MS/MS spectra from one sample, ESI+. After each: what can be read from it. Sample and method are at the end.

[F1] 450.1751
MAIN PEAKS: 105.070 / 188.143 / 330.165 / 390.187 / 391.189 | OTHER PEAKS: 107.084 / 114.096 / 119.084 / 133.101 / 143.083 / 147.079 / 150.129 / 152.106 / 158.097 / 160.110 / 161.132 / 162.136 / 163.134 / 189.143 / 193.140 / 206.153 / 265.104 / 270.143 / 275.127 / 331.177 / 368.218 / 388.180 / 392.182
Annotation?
No annotation. Observed at 10.2 min.

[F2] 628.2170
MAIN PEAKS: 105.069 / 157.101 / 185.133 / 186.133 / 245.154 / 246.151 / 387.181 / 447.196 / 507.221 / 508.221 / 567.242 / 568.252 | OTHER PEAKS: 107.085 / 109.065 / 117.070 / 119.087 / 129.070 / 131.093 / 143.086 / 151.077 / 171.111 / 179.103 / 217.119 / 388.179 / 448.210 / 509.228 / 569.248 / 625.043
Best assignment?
Tentative composition C33H40Cl2N3O3S+. (p = 0.58). Observed at 10.3 min.

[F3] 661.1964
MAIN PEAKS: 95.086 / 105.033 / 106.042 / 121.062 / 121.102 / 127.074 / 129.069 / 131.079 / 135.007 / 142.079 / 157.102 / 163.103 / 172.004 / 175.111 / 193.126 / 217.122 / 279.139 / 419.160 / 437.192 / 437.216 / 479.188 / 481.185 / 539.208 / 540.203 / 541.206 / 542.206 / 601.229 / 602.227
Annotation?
By mass alone: 121.102 C9H13+, 95.086 C7H11+. Ranked ion formulas (unconfirmed): C32H37O13S+ (score 0.17, explains 96%). Observed at 10.6 min.

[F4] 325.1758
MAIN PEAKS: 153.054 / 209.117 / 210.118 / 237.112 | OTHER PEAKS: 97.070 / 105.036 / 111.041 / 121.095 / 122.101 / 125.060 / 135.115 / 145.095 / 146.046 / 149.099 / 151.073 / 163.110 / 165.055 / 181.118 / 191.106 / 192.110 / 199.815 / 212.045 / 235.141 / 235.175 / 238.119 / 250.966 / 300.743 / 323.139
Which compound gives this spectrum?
Ranked ion formulas (unconfirmed): C16H25N2O5+ (score 0.17, explains 73%). Observed at 10.9 min.

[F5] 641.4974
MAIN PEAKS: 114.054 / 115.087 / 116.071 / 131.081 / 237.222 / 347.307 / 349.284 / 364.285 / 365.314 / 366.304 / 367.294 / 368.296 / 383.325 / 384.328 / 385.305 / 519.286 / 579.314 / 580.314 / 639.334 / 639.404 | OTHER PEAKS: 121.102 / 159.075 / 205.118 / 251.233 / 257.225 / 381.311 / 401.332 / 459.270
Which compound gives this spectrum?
By mass alone: 121.102 C9H13+, 116.071 C5H10NO2+, 115.087 C5H11N2O+. Observed at 11.4 min.

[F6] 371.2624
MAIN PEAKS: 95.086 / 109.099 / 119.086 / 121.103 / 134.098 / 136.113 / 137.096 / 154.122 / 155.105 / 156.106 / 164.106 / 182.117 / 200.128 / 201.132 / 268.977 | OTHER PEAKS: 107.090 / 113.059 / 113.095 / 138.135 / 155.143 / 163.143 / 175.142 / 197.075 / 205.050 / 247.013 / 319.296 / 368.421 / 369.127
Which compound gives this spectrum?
By mass alone: 136.113 C9H14N+, 121.103 C9H13+, 95.086 C7H11+. Observed at 11.5 min.

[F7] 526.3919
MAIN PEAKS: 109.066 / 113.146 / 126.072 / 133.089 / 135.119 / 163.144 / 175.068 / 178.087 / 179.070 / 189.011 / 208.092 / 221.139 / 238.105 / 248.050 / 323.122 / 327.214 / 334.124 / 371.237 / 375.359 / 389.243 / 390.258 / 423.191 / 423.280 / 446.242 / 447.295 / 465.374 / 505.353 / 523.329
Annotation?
By mass alone: 135.119 C10H15+. Observed at 11.8 min.

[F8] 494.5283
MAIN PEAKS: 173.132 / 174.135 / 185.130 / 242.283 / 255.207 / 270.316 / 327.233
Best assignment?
Ranked ion formulas (unconfirmed): C33H68NO+ (score 0.61, explains 67%). Top candidate: [M+H]+ of C33H67NO. Observed at 11.9 min.

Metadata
Source given for the study: Colostethus panamansis
Mass spectrometer: maXis
Medium: R2A broth
Extract: ethyl acetate
Setting: dorsal skin
Project: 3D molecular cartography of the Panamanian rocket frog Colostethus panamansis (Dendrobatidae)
